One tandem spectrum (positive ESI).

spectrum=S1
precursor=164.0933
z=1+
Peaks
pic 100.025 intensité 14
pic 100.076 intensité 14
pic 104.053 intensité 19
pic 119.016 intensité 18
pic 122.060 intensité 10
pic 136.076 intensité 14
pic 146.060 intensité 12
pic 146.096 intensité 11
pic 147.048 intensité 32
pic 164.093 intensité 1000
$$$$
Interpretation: Best ion formula, uncertain: C7H10N5+. This scan alone may not settle the call. Eluted at 1.3 min.

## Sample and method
Source given for the study: environmental samples
Mass spectrometer: Q Exactive
Sample: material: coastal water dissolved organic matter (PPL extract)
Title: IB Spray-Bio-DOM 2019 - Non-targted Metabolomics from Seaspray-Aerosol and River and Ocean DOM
